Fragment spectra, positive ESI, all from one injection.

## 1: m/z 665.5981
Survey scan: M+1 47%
# big peaks (> 30 %)
105.070 [C8H9+] / 384.326 [C26H42NO+]
# mid-size peaks (5–30 %)
117.070 [C9H9+] / 131.086 [C10H11+] / 145.101 [C11H13+] / 355.300 [C25H39O+] / 367.300 [C26H39O+] / 401.353 [C26H45N2O+]
# small peaks (≤ 5 %)
122.097 [C8H12N+] / 173.133 [C13H17+]
Identity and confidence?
Best ion formula, uncertain: C44H77N2O2+. RT = 7.7 min.
Candidates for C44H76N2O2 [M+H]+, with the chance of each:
  CCCCCCCCC=CCCCCCCCC(=O)NCc1cccc(CNC(=O)CCCCCCCC=CCCCCCCCC)c1 0.10
  CCCCCCCCC=CCCCCCCCC(=O)NCc1ccc(CNC(=O)CCCCCCCC=CCCCCCCCC)cc1 0.05
  none of these 0.85

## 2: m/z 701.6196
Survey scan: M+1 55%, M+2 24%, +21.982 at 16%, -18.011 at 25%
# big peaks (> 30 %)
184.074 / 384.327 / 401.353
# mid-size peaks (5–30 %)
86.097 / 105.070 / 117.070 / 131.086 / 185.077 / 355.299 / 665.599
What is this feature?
Fragments with one fitting formula: 131.086 C10H11+, 117.070 C9H9+, 105.070 C8H9+, 86.097 C5H12N+. RT = 7.8 min

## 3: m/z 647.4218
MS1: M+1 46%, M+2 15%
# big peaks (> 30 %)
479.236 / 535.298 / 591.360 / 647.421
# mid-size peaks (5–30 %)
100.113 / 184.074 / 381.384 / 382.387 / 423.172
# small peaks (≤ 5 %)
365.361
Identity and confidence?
Neutral losses: C4H8 to 591.360. Fragments with one fitting formula: 100.113 C6H14N+. RT = 7.8 min

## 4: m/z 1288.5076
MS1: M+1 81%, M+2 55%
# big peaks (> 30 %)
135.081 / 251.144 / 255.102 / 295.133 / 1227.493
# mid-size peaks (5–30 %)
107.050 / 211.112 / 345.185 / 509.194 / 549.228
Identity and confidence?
Fragments with one fitting formula: 135.081 C9H11O+, 107.050 C7H7O+. RT = 7.8 min

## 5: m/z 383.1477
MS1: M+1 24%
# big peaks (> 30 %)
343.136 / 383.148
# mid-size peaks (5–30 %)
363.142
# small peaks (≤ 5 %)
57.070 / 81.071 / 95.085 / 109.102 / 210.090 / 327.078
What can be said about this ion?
Neutral losses: HF to 363.142. Fragments with one fitting formula: 81.071 C6H9+. RT = 7.8 min

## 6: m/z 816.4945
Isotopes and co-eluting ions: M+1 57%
# big peaks (> 30 %)
86.097 [C5H12N+] / 162.956 [C2H5KO4P+] / 184.074
# mid-size peaks (5–30 %)
185.077 / 595.467 / 633.423 / 757.422 [C41H67KO8P+]
# small peaks (≤ 5 %)
71.074 / 146.982 / 692.470
Annotation?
Likely the lipid PC 36:6 (C44H76NO8P, [M+K]+). Another ion of the same compound would help confirm this. RT = 7.9 min

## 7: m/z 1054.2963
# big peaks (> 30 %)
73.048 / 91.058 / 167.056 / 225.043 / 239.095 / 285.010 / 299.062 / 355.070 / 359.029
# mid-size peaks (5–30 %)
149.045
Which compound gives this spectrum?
Fragments with one fitting formula: 149.045 C5H9O5+. RT = 7.9 min

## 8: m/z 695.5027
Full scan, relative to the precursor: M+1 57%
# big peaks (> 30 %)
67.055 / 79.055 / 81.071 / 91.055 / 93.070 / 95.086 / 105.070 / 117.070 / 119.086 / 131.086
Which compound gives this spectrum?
Formula candidates: C40H72O7P+ (100% of fragment height); C47H67O4+ (100% of fragment height). The first would be C40H71O7P as [M+H]+. Under C40H72O7P+: fragment formulas: 131.086 C10H11+, 119.086 C9H11+, 117.070 C9H9+, 105.070 C8H9+, 95.086 C7H11+, 93.070 C7H9+, 91.055 C7H7+, 81.071 C6H9+, 79.055 C6H7+, 67.055 C5H7+. RT = 8.0 min

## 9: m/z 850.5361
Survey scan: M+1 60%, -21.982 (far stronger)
# big peaks (> 30 %)
86.097 [C5H12N+] / 146.982 [C2H5NaO4P+] / 184.074 / 667.470
# mid-size peaks (5–30 %)
215.032 / 645.489 / 791.464 [C45H69NaO8P+]
# small peaks (≤ 5 %)
91.055 [C7H7+] / 93.071 [C7H9+] / 850.530 [C48H78NNaO8P+ (precursor)]
Which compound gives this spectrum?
C48H78NNaO8P+; most likely C48H78NO8P as [M+Na]+. No structure assigned. Likely class: Glycerophospholipids. RT = 8.0 min

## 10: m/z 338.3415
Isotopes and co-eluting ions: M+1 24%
# big peaks (> 30 %)
57.071 [C4H9+] / 69.071 [C5H9+] / 83.086 [C6H11+] / 95.086 [C7H11+] / 97.102 [C7H13+] / 303.305 [C22H39+] / 321.315 [C22H41O+] / 338.342 [C22H44NO+ (precursor)]
# mid-size peaks (5–30 %)
71.086 [C5H11+] / 111.117 [C8H15+]
Annotation?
C22H44NO+; most likely C22H43NO as [M+H]+. No structure assigned. Likely class: Fatty Acyls. RT = 8.1 min

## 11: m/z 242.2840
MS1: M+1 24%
# big peaks (> 30 %)
242.284 [C16H36N+ (precursor)]
# small peaks (≤ 5 %)
142.159 [C9H20N+] / 184.207 [C12H26N+] / 186.222 [C12H28N+]
What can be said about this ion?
[M]+ of C16H36N; best candidate, uncertain: Tetrabutylammonium, CCCC[N+](CCCC)(CCCC)CCCC. Likely class: Organonitrogen compounds. RT = 8.1 min.
Candidates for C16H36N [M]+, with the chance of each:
  Tetrabutylammonium, CCCC[N+](CCCC)(CCCC)CCCC 0.54
  none of these 0.46

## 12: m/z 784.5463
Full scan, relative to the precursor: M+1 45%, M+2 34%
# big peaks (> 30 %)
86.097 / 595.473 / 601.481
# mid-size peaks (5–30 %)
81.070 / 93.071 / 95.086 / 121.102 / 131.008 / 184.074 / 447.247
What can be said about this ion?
Fragments with one fitting formula: 121.102 C9H13+, 95.086 C7H11+, 93.071 C7H9+, 86.097 C5H12N+, 81.070 C6H9+. RT = 8.1 min

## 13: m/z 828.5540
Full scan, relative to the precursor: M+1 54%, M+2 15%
# big peaks (> 30 %)
184.074 [C5H15NO4P+]
# mid-size peaks (5–30 %)
86.097 [C5H12N+]
# small peaks (≤ 5 %)
125.000
Annotation?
Likely the lipid PC 40:9 (C48H78NO8P, [M+H]+). RT = 8.1 min

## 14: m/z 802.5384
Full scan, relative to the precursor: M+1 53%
# big peaks (> 30 %)
184.074 [C5H15NO4P+]
# mid-size peaks (5–30 %)
86.097 [C5H12N+]
# small peaks (≤ 5 %)
125.000 / 146.982 / 619.465
Identity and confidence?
C46H77NO8P+; most likely C46H76NO8P as [M+H]+. No structure assigned. Likely class: Glycerophospholipids. RT = 8.2 min

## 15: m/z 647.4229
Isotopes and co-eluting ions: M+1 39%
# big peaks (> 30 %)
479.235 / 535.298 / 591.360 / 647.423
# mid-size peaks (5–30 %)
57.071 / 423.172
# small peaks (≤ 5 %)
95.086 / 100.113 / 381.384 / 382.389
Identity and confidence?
Formula candidates: C30H63O14+ (87% of fragment height). The first would be C30H62O14 as [M+H]+. Under C30H63O14+: main product ions: 591.360 C26H55O14+, 535.298 C22H47O14+, 479.235 C18H39O14+, 423.172 C14H31O14+, 57.071 C4H9+. RT = 8.2 min

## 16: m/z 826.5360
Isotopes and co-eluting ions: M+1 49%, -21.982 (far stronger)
# big peaks (> 30 %)
146.982 [C2H5NaO4P+] / 184.074 / 643.470
# mid-size peaks (5–30 %)
86.097 [C5H12N+] / 621.486 / 767.464 [C43H69NaO8P+]
# small peaks (≤ 5 %)
67.055 / 81.071 / 93.071 / 125.000
What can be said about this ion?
Best ion formula, uncertain: C46H78NNaO8P+. Likely class: Glycerophospholipids. RT = 8.2 min

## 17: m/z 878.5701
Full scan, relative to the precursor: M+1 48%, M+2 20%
# big peaks (> 30 %)
184.074 [C5H15NO4P+]
# mid-size peaks (5–30 %)
86.097 [C5H12N+]
# small peaks (≤ 5 %)
125.000
Best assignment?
Likely the lipid PC 44:12 (C52H80NO8P, [M+H]+). RT = 8.3 min

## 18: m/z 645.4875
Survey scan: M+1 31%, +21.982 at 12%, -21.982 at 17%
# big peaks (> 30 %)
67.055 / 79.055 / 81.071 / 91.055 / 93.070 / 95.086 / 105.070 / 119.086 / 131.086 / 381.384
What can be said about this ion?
Fragments with one fitting formula: 131.086 C10H11+, 119.086 C9H11+, 105.070 C8H9+, 95.086 C7H11+, 93.070 C7H9+, 91.055 C7H7+, 81.071 C6H9+, 79.055 C6H7+, 67.055 C5H7+. Often a marker: 91.055 (benzyl or tropylium); isomers are possible. RT = 8.3 min

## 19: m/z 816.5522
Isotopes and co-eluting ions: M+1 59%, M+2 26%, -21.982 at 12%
# big peaks (> 30 %)
184.074 [C5H15NO4P+]
# mid-size peaks (5–30 %)
86.097 [C5H12N+]
# small peaks (≤ 5 %)
125.000 / 148.035 / 162.956 / 675.496 [C37H72O8P+]
What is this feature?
The ion is C47H79NO8P+. Likely class: Glycerophospholipids. This scan alone may not settle the call. RT = 8.3 min

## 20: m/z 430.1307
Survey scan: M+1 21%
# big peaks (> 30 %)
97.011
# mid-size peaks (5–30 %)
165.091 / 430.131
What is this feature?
Formula candidates: C22H24NO6S+ (100% of fragment height). RT = 8.3 min

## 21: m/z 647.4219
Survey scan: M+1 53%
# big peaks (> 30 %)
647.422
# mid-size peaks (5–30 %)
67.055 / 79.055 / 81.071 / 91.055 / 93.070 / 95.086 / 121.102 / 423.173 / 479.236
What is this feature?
Fragments with one fitting formula: 121.102 C9H13+, 95.086 C7H11+, 93.070 C7H9+, 91.055 C7H7+, 81.071 C6H9+, 79.055 C6H7+, 67.055 C5H7+. Often a marker: 91.055 (benzyl or tropylium); isomers are possible. Formula candidates: C43H55N2O3+ (100% of fragment height). RT = 8.4 min

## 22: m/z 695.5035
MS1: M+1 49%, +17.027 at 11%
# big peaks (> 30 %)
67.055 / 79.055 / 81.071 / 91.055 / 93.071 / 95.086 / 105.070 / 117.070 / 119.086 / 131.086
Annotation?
Formula candidates: C47H67O4+ (100% of fragment height). The first would be C47H66O4 as [M+H]+. Under C47H67O4+: peaks explained: 131.086 C10H11+, 119.086 C9H11+, 117.070 C9H9+, 105.070 C8H9+, 95.086 C7H11+, 93.071 C7H9+, 91.055 C7H7+, 81.071 C6H9+, 79.055 C6H7+, 67.055 C5H7+. RT = 8.4 min

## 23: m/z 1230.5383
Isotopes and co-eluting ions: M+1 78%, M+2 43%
# big peaks (> 30 %)
119.086 [C9H11+]
# mid-size peaks (5–30 %)
91.055 [C7H7+] / 135.081 [C9H11O+] / 251.143 [C18H19O+] / 295.134 [C19H19O3+] / 329.191 [C24H25O+] / 373.181 [C25H25O3+] / 549.230 / 957.396 / 1169.518
Annotation?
Best ion formula, uncertain: C79H76NO12+. RT = 8.4 min.
Candidates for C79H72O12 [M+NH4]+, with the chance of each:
  CC(C)(c1ccccc1)c1ccc(OC(=O)Oc2ccc(C(C)(C)c3ccc(OC(=O)Oc4ccc(C(C)(C)c5ccc(OC(=O)Oc6ccc(C(C)(C)c7ccc(OC(=O)Oc8ccc(C(C)(C)c9ccccc9)cc8)cc7)cc6)cc5)cc4)cc3)cc2)cc1 (in silico) 0.13
  none of these 0.87

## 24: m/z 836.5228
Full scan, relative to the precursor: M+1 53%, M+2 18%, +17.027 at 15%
# big peaks (> 30 %)
67.055 [C5H7+] / 79.055 [C6H7+] / 81.071 [C6H9+] / 91.055 [C7H7+] / 93.071 [C7H9+] / 105.070 [C8H9+] / 117.070 [C9H9+] / 119.086 [C9H11+] / 131.086 [C10H11+] / 695.504
What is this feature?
The ion is C49H75NO8P+. Likely class: Glycerophospholipids. RT = 8.5 min

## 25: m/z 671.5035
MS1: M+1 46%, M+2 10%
# big peaks (> 30 %)
67.055 [C5H7+] / 79.055 [C6H7+] / 81.071 [C6H9+] / 91.055 [C7H7+] / 93.070 [C7H9+] / 95.086 [C7H11+] / 105.070 [C8H9+] / 117.070 [C9H9+] / 119.086 [C9H11+] / 131.086 [C10H11+]
Identity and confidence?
Best ion formula, uncertain: C45H67O4+. RT = 8.6 min

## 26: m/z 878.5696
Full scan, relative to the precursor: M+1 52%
# big peaks (> 30 %)
184.074 [C5H15NO4P+]
# mid-size peaks (5–30 %)
86.097 [C5H12N+]
# small peaks (≤ 5 %)
125.000
Best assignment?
Likely the lipid PC 44:12 (C52H80NO8P, [M+H]+). RT = 8.7 min

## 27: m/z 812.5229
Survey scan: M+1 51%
# big peaks (> 30 %)
67.055 [C5H7+] / 79.055 [C6H7+] / 81.070 [C6H9+] / 91.055 [C7H7+] / 93.070 [C7H9+] / 105.070 [C8H9+] / 119.086 [C9H11+] / 215.077 / 215.100 / 671.503
What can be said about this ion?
The ion is C47H75NO8P+. Likely class: Glycerophospholipids. RT = 8.7 min

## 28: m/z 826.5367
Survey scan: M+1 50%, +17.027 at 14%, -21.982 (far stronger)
# big peaks (> 30 %)
86.097 [C5H12N+] / 146.982 [C2H5NaO4P+] / 184.074 / 643.470
# mid-size peaks (5–30 %)
621.490 / 767.460
# small peaks (≤ 5 %)
67.055 [C5H7+] / 81.070 / 95.086 [C7H11+] / 513.236
Identity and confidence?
C46H78NNaO8P+; most likely C46H78NO8P as [M+Na]+. No structure assigned. Likely class: Glycerophospholipids. RT = 8.7 min

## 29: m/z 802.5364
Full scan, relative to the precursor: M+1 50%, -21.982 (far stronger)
# big peaks (> 30 %)
86.097 [C5H12N+] / 146.982 [C2H5NaO4P+] / 184.074 / 619.471
# mid-size peaks (5–30 %)
81.071 [C6H9+] / 95.086 [C7H11+] / 597.489 / 743.465 [C41H69NaO8P+]
# small peaks (≤ 5 %)
67.055 [C5H7+] / 93.071 [C7H9+]
What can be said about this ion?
The ion is C44H78NNaO8P+. Likely class: Glycerophospholipids. RT = 8.8 min

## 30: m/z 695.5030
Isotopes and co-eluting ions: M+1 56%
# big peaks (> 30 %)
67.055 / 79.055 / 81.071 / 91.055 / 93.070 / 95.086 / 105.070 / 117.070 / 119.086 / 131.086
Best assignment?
Formula candidates: C47H67O4+ (100% of fragment height). The first would be C47H66O4 as [M+H]+. Under C47H67O4+: assigned ions: 131.086 C10H11+, 119.086 C9H11+, 117.070 C9H9+, 105.070 C8H9+, 95.086 C7H11+, 93.070 C7H9+, 91.055 C7H7+, 81.071 C6H9+, 79.055 C6H7+, 67.055 C5H7+. RT = 8.8 min

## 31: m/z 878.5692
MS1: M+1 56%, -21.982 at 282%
# big peaks (> 30 %)
184.074 [C5H15NO4P+]
# mid-size peaks (5–30 %)
86.097 [C5H12N+]
# small peaks (≤ 5 %)
125.000 / 695.504
What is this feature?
Likely the lipid PC 44:12 (C52H80NO8P, [M+H]+). RT = 8.9 min

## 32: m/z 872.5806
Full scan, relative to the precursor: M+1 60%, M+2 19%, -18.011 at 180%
# big peaks (> 30 %)
184.074 [C5H15NO4P+]
# mid-size peaks (5–30 %)
86.097 [C5H12N+]
# small peaks (≤ 5 %)
125.000
What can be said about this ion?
Likely the lipid PC 42:9;O (C50H82NO9P, [M+H]+). RT = 8.9 min

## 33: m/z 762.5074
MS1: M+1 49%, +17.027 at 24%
# big peaks (> 30 %)
184.073 [C5H15NO4P+] / 621.488
# mid-size peaks (5–30 %)
67.055 [C5H7+] / 79.055 [C6H7+] / 81.071 [C6H9+] / 83.086 [C6H11+] / 91.055 [C7H7+] / 93.070 [C7H9+] / 95.086 [C7H11+] / 121.102 [C9H13+]
Identity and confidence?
The ion is C43H73NO8P+. Likely class: Glycerophospholipids. RT = 9.0 min

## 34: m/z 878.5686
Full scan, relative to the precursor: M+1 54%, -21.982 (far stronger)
# big peaks (> 30 %)
184.074 [C5H15NO4P+]
# mid-size peaks (5–30 %)
86.097 [C5H12N+] / 146.982 / 695.502 [C40H72O7P+]
# small peaks (≤ 5 %)
125.000 / 673.519 / 819.496
Identity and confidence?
Likely the lipid PC 44:12 (C52H80NO8P, [M+H]+). This scan alone may not settle the call. RT = 9.0 min

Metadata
Organism: Danio rerio
MS platform: Thermo Q Exactive HF-X Orbitrap
Method: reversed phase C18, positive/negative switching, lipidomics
Material: muscle
Time: 4 weeks
Genotype: wild type
This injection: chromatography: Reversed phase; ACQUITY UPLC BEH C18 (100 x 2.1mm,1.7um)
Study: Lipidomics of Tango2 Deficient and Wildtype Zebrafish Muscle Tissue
